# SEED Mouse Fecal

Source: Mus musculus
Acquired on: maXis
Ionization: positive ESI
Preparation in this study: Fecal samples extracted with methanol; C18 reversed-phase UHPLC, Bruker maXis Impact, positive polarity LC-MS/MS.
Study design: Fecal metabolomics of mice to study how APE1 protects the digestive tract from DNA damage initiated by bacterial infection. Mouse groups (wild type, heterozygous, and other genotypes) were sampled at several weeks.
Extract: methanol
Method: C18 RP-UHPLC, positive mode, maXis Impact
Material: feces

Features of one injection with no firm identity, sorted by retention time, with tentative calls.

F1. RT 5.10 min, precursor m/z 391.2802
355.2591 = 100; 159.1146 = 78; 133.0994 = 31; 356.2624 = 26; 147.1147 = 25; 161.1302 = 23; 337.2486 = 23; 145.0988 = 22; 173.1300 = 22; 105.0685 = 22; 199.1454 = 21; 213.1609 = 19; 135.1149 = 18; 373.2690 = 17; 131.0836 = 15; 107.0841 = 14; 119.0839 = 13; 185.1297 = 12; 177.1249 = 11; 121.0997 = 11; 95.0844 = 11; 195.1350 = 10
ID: Ion C24H39O4+, likely [M+H]+ of C24H38O4; structure open. Likely class: Steroids and steroid derivatives. A better scan would help confirm this. Confidence 0.74.
Chance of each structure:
CC(CCC(=O)O)C1CCC2C3CC(=O)C4CC(O)CCC4(C)C3CCC12C as [M+H]+: 0.14
3beta,7beta-Dihydroxychol-5-en-24-oic Acid, CC(CCC(=O)O)C1CCC2C3C(O)C=C4CC(O)CCC4(C)C3CCC12C as [M+H]+: 0.06
Muricholic acid, CC(CCC(=O)O)C1CCC2C3C(O)C(O)C4CC(O)CCC4(C)C3CCC12C as [M+H-H2O]+: 0.04
12alpha-hydroxy-3-oxo-5beta-cholan-24-oate, CC(CCC(=O)O)C1CCC2C3CCC4CC(=O)CCC4(C)C3CC(O)C12C as [M+H]+: 0.03
other: 0.73
Fragment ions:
95.0844: C7H11+
105.0685: C8H9+
107.0841: C8H11+
119.0839: C9H11+
121.0997: C9H13+
131.0836: C10H11+
133.0994: C10H13+
135.1149: C10H15+
145.0988: C11H13+
147.1147: C11H15+
159.1146: C12H15+
161.1302: C12H17+
173.1300: C13H17+
177.1249: C12H17O+
185.1297: C14H17+
195.1350: C12H19O2+
199.1454: C15H19+
213.1609: C16H21+
337.2486: C24H33O+ loss of 3 H2O
355.2591: C24H35O2+ loss of 2 H2O
373.2690: C24H37O3+ loss of H2O

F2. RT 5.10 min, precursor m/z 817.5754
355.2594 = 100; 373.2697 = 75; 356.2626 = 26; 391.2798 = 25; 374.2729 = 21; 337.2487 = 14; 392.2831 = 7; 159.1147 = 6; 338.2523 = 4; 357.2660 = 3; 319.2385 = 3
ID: Tentative composition C48H81O10+. A better scan would help confirm this. Confidence 0.90.
Chance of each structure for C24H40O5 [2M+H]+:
Muricholic acid, CC(CCC(=O)O)C1CCC2C3C(O)C(O)C4CC(O)CCC4(C)C3CCC12C: 0.30
CC(CCC(=O)O)C1CCC2C3C(O)CC4CC(O)CCC4(C)C3C(O)CC12C: 0.06
other: 0.64
Fragment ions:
159.1147: C12H15+
337.2487: C24H33O+
355.2594: C24H35O2+
373.2697: C24H37O3+
391.2798: C24H39O4+

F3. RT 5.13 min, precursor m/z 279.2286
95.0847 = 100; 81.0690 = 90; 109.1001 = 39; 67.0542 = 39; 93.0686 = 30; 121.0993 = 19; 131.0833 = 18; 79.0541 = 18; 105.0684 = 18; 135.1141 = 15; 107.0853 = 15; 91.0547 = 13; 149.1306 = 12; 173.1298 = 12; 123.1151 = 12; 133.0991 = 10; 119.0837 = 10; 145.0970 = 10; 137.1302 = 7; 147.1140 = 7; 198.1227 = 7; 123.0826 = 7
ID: The ion is C18H31O2+. Likely class: Fatty Acyls. A better scan would help confirm this. Confidence 0.93.
Fragment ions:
67.0542: C5H7+
79.0541: C6H7+
81.0690: C6H9+
91.0547: C7H7+
93.0686: C7H9+
95.0847: C7H11+
105.0684: C8H9+
107.0853: C8H11+
109.1001: C8H13+
119.0837: C9H11+
121.0993: C9H13+
123.1151: C9H15+
131.0833: C10H11+
133.0991: C10H13+
137.1302: C10H17+
149.1306: C11H17+

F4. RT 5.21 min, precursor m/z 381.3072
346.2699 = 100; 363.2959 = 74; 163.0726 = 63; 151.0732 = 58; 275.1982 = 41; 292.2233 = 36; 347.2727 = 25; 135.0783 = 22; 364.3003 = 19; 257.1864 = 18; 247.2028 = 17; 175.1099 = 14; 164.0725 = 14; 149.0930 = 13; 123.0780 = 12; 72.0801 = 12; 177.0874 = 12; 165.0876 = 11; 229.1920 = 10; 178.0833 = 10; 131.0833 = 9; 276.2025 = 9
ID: Tentative composition C22H41N2O3+. A better scan would help confirm this. Confidence 0.86.
Fragment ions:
72.0801: C4H10N+
123.0780: C8H11O+
131.0833: C10H11+
135.0783: C9H11O+
151.0732: C9H11O2+
163.0726: C10H11O2+
175.1099: C12H15O+
178.0833: C10H12NO2+
229.1920: C12H25N2O2+
257.1864: C13H25N2O3+
292.2233: C18H30NO2+ loss of C4H11NO
346.2699: C22H36NO2+ loss of H2O + NH3
363.2959: C22H39N2O2+ loss of H2O

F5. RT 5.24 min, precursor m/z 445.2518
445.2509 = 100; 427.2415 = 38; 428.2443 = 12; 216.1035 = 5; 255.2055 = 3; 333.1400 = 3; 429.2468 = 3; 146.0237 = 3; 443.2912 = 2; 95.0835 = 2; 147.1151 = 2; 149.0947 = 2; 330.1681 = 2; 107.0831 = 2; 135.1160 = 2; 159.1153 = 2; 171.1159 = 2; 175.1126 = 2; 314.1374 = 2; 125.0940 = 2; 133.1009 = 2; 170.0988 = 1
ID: Ion C24H38NaO6+, likely [M+Na]+ of C24H38O6; structure open. Likely class: Steroids and steroid derivatives. A better scan would help confirm this. Confidence 0.89.
Fragment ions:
133.1009: C10H13+
135.1160: C10H15+
149.0947: C10H13O+
159.1153: C12H15+
171.1159: C13H15+
175.1126: C12H15O+
427.2415: C24H36NaO5+ loss of H2O
445.2509: C24H38NaO6+ precursor

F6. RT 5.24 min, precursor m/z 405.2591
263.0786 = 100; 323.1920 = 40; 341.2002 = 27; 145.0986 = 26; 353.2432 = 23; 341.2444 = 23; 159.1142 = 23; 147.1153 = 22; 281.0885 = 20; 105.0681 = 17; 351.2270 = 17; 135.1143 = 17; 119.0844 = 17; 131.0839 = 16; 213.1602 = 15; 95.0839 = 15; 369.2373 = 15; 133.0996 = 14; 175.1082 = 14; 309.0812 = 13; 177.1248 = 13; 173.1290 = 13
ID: Ion C24H37O5+, likely [M+H]+ of C24H36O5; structure open. A better scan would help confirm this. Confidence 0.73.
Chance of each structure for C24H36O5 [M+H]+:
CC(CCC(=O)O)C1CCC2C1(C)CCC1C23C=CC2(CC(O)CCC12C)OO3: 0.08
6,7-diketolithocholic acid, CC(CCC(=O)O)C1CCC2C3C(=O)C(=O)C4CC(O)CCC4(C)C3CCC12C: 0.06
CC(CCC(=O)O)C1CCC2C3CCC4CC(O)C(=O)C(=O)C4(C)C3CCC12C: 0.03
other: 0.83
Fragment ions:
95.0839: C7H11+
105.0681: C8H9+
119.0844: C9H11+
131.0839: C10H11+
133.0996: C10H13+
135.1143: C10H15+
145.0986: C11H13+
147.1153: C11H15+
159.1142: C12H15+
177.1248: C12H17O+
213.1602: C16H21+
341.2444: C23H33O2+ loss of CH2O2 + H2O
351.2270: C24H31O2+ loss of 3 H2O
369.2373: C24H33O3+ loss of 2 H2O

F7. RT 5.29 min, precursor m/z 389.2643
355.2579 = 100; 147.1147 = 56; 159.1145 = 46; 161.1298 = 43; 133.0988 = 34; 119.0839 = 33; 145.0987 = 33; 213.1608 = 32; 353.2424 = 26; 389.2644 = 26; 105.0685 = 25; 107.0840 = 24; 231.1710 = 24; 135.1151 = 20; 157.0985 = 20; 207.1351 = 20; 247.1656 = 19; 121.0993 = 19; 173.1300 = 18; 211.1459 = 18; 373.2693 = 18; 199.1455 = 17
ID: The ion is C24H37O4+. Likely class: Steroids and steroid derivatives. Confidence 1.00.
Fragment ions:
105.0685: C8H9+
107.0840: C8H11+
119.0839: C9H11+
121.0993: C9H13+
133.0988: C10H13+
135.1151: C10H15+
145.0987: C11H13+
147.1147: C11H15+
157.0985: C12H13+
159.1145: C12H15+
161.1298: C12H17+
173.1300: C13H17+
199.1455: C15H19+
207.1351: C13H19O2+
211.1459: C16H19+
213.1608: C16H21+
231.1710: C16H23O+
247.1656: C16H23O2+
353.2424: C24H33O2+ loss of 2 H2O
389.2644: C24H37O4+ precursor

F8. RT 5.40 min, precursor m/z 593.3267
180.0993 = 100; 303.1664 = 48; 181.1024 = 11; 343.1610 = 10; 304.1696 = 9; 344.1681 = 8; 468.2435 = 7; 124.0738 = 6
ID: Ion C33H45N4O6+, likely [M+H]+ of C33H44N4O6; structure open. A better scan would help confirm this. Confidence 0.76.
Chance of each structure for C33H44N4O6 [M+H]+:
Urobilinogen, CCC1=C(C)C(Cc2[nH]c(Cc3[nH]c(CC4NC(=O)C(C)=C4CC)c(C)c3CCC(=O)O)c(CCC(=O)O)c2C)NC1=O: 0.45
CCC1=C(C)C(Cc2[nH]c(Cc3[nH]c(CC4NC(=O)C(CC)=C4C)c(C)c3CCC(=O)O)c(CCC(=O)O)c2C)NC1=O: 0.04
other: 0.51
Fragment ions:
124.0738: C7H10NO+
468.2435: C26H34N3O5+

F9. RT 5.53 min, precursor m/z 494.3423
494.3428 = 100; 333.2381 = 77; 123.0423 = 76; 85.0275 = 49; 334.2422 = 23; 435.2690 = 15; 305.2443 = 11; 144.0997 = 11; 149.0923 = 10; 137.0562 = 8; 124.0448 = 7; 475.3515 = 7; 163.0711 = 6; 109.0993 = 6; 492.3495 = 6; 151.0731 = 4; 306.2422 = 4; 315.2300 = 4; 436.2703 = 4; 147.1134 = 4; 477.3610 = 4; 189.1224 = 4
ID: Tentative composition C28H48NO6+. A better scan would help confirm this. Confidence 0.69.
Fragment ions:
85.0275: C4H5O2+
109.0993: C8H13+
123.0423: C7H7O2+
144.0997: C7H14NO2+
151.0731: C9H11O2+
305.2443: C20H33O2+
306.2422: C19H32NO2+
315.2300: C21H31O2+
333.2381: C21H33O3+
435.2690: C25H39O6+ loss of C3H9N
494.3428: C28H48NO6+ precursor

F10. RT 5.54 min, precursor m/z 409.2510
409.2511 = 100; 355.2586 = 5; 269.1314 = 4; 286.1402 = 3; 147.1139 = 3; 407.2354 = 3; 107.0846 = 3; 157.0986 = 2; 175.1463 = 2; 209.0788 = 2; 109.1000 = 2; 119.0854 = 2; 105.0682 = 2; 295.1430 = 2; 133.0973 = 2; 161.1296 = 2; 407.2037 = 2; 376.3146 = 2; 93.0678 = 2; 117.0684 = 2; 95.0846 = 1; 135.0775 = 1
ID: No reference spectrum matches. No formula scored well. Small ions: 119.0854 C9H11+.

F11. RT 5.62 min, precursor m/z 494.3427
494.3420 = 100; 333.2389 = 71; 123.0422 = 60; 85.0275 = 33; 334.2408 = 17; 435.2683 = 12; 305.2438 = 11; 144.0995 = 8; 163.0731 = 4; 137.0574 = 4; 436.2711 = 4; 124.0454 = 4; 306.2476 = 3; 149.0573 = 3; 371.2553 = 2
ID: Tentative composition C28H48NO6+. A better scan would help confirm this. Confidence 0.74.
Fragment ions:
85.0275: C4H5O2+
123.0422: C7H7O2+
137.0574: C8H9O2+
144.0995: C7H14NO2+
149.0573: C9H9O2+
163.0731: C10H11O2+
305.2438: C20H33O2+
333.2389: C21H33O3+
435.2683: C25H39O6+ loss of C3H9N
494.3420: C28H48NO6+ precursor

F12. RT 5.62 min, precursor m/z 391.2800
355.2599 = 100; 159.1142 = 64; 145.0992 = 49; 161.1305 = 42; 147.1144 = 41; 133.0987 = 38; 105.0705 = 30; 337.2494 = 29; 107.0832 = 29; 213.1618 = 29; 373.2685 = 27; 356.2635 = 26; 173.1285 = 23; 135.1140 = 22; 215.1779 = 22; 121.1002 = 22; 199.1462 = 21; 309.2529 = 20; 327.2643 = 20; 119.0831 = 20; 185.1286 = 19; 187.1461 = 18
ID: Ion C24H39O4+, likely [M+H]+ of C24H38O4; structure open. Likely class: Steroids and steroid derivatives. A better scan would help confirm this. Confidence 0.78.
Chance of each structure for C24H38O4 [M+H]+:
Apocholic acid, CC(CCC(=O)O)C1CCC2=C3CCC4CC(O)CCC4(C)C3CC(O)C21C: 0.30
CC(CCC(=O)O)C1CCC2C3CCC4CCCCC4(C)C3C(=O)C(O)C12C: 0.06
3beta-Hydroxy-11-oxo-5beta-cholan-24-oic Acid, CC(CCC(=O)O)C1CCC2C3CCC4CC(O)CCC4(C)C3C(=O)CC12C: 0.05
3a,7k-chenodeoxy-cholic-acid, CC(CCC(=O)O)C1CCC2C3C(=O)CC4CC(O)CCC4(C)C3CCC12C: 0.03
other: 0.56
Fragment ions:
105.0705: C8H9+
107.0832: C8H11+
119.0831: C9H11+
121.1002: C9H13+
133.0987: C10H13+
145.0992: C11H13+
147.1144: C11H15+
159.1142: C12H15+
161.1305: C12H17+
187.1461: C14H19+
199.1462: C15H19+
213.1618: C16H21+
215.1779: C16H23+
309.2529: C23H33+ loss of CH6O4
327.2643: C23H35O+ loss of CH2O2 + H2O
337.2494: C24H33O+ loss of 3 H2O
355.2599: C24H35O2+ loss of 2 H2O
373.2685: C24H37O3+ loss of H2O

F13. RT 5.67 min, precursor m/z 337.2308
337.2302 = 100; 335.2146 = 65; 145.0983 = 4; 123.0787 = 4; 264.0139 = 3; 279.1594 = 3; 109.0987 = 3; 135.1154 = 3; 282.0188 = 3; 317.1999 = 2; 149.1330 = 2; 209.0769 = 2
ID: Tentative composition C18H34NaO4+. A better scan would help confirm this.

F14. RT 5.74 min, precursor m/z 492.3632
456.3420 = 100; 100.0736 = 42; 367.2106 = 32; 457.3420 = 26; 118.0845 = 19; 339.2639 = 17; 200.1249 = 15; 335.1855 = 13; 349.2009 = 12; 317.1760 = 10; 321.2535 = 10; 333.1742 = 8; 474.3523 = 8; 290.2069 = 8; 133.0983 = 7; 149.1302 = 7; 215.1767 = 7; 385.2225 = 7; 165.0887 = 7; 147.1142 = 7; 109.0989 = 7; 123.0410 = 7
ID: Ion C29H50NO5+, likely [M+H]+ of C29H49NO5; structure open. Likely class: Steroids and steroid derivatives. A better scan would help confirm this. Confidence 0.80.
Fragment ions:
100.0736: C5H10NO+
109.0989: C8H13+
118.0845: C5H12NO2+
147.1142: C11H15+
149.1302: C11H17+
165.0887: C10H13O2+
200.1249: C10H18NO3+
215.1767: C16H23+
335.1855: C19H27O5+
349.2009: C20H29O5+
456.3420: C29H46NO3+ loss of 2 H2O
474.3523: C29H48NO4+ loss of H2O

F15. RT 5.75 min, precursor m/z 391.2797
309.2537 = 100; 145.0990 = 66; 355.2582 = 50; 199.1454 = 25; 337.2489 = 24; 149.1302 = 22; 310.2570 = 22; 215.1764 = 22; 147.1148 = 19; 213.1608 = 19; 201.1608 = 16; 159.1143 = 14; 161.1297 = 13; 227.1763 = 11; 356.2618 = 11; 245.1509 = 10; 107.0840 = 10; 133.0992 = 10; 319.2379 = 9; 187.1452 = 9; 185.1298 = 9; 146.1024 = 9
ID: Ion C24H39O4+, likely [M+H]+ of C24H38O4; structure open. Likely class: Steroids and steroid derivatives. A better scan would help confirm this. Confidence 0.87.
Chance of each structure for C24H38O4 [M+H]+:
Apocholic acid, CC(CCC(=O)O)C1CCC2=C3CCC4CC(O)CCC4(C)C3CC(O)C21C: 0.30
CC(CCC(=O)O)C1CCC2C3CCC4CCCCC4(C)C3C(=O)C(O)C12C: 0.07
3beta-Hydroxy-11-oxo-5beta-cholan-24-oic Acid, CC(CCC(=O)O)C1CCC2C3CCC4CC(O)CCC4(C)C3C(=O)CC12C: 0.05
3a,7k-chenodeoxy-cholic-acid, CC(CCC(=O)O)C1CCC2C3C(=O)CC4CC(O)CCC4(C)C3CCC12C: 0.04
other: 0.54
Fragment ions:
107.0840: C8H11+
133.0992: C10H13+
145.0990: C11H13+
147.1148: C11H15+
149.1302: C11H17+
159.1143: C12H15+
161.1297: C12H17+
185.1298: C14H17+
187.1452: C14H19+
199.1454: C15H19+
201.1608: C15H21+
213.1608: C16H21+
215.1764: C16H23+
227.1763: C17H23+
245.1509: C16H21O2+
309.2537: C23H33+ loss of CH6O4
319.2379: C24H31+ loss of H8O4
337.2489: C24H33O+ loss of 3 H2O
355.2582: C24H35O2+ loss of 2 H2O

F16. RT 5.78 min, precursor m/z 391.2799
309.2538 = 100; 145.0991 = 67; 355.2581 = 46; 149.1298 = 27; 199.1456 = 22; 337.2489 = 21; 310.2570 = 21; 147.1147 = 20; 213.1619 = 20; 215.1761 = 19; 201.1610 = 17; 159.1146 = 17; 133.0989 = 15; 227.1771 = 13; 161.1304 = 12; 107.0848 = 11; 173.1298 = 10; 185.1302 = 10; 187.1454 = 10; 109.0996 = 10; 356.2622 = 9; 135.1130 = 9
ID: [M+H]+ of C24H38O4; best candidate, uncertain: 12-Ketolithocholic acid, CC(CCC(=O)O)C1CCC2C3CCC4CC(O)CCC4(C)C3CC(=O)C12C. Likely class: Steroids and steroid derivatives. Confidence 0.56.
Chance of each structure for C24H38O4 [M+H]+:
12-Ketolithocholic acid, CC(CCC(=O)O)C1CCC2C3CCC4CC(O)CCC4(C)C3CC(=O)C12C: 0.56
CC(CC(O)C(=O)O)C1CCC2C3CCC4CCCCC4(C)C3CC(=O)C12C: 0.05
7beta-Hydroxy-12-oxo-5beta-cholan-24-oic Acid, CC(CCC(=O)O)C1CCC2C3C(O)CC4CCCCC4(C)C3CC(=O)C12C: 0.04
other: 0.35
Fragment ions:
107.0848: C8H11+
109.0996: C8H13+
133.0989: C10H13+
145.0991: C11H13+
147.1147: C11H15+
149.1298: C11H17+
159.1146: C12H15+
161.1304: C12H17+
173.1298: C13H17+
185.1302: C14H17+
187.1454: C14H19+
199.1456: C15H19+
201.1610: C15H21+
213.1619: C16H21+
215.1761: C16H23+
227.1771: C17H23+
309.2538: C23H33+ loss of CH6O4
337.2489: C24H33O+ loss of 3 H2O
355.2581: C24H35O2+ loss of 2 H2O

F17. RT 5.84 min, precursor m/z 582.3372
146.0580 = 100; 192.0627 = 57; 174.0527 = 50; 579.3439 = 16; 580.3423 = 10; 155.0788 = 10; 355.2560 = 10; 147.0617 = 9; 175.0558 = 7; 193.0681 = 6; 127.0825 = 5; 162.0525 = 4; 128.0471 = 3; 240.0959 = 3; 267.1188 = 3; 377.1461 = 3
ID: Tentative composition C34H48NO7+. Confidence 0.51.
Fragment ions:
146.0580: C9H8NO+
162.0525: C9H8NO2+
174.0527: C10H8NO2+
192.0627: C10H10NO3+

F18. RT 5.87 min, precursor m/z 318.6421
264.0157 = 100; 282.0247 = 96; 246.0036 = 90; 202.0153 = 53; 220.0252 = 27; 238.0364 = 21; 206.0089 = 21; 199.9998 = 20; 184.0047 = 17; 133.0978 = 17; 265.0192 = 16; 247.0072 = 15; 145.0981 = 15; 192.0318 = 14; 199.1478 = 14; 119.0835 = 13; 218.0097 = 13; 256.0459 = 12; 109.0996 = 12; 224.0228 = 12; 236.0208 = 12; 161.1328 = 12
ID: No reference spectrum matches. No formula scored well.

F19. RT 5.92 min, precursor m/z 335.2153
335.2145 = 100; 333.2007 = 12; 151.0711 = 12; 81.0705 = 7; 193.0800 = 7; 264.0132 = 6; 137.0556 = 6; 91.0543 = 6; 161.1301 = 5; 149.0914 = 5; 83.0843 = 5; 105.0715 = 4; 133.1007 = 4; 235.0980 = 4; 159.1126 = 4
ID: Tentative composition C18H32NaO4+. A better scan would help confirm this. Confidence 0.69.
Fragment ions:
81.0705: C6H9+
83.0843: C6H11+
91.0543: C7H7+
133.1007: C10H13+
137.0556: C6H10NaO2+
149.0914: C8H14NaO+
151.0711: C7H12NaO2+
335.2145: C18H32NaO4+ precursor

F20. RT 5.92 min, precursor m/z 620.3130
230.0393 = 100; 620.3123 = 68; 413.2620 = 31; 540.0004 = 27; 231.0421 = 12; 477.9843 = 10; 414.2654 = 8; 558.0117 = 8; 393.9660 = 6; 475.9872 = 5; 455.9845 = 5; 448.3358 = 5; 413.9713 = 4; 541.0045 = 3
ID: Tentative composition C25H50NO16+. This spectrum alone may not be enough to confirm it. Confidence 0.53.

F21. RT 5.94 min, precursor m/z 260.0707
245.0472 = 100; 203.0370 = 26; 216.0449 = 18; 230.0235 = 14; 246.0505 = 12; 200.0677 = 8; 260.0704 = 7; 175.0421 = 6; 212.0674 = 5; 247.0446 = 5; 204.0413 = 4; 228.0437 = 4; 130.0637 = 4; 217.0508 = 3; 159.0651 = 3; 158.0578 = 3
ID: Ion C14H14NO2S+, likely [M+H]+ of C14H13NO2S; structure open. Confidence 0.88.
Fragment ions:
200.0677: C12H10NO2+ loss of C2H4S
212.0674: C13H10NO2+ loss of CH4S
216.0449: C12H10NOS+ loss of C2H4O
230.0235: C12H8NO2S+ loss of C2H6
260.0704: C14H14NO2S+ precursor

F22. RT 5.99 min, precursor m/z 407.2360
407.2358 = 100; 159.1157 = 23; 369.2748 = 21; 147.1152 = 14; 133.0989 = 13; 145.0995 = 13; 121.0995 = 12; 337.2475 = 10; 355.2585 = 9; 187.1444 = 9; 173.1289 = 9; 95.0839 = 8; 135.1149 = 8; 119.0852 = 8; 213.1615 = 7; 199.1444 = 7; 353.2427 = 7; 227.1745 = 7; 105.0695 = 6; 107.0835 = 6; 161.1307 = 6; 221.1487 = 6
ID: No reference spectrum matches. No formula scored well. Small ions: 119.0852 C9H11+, 105.0695 C8H9+.
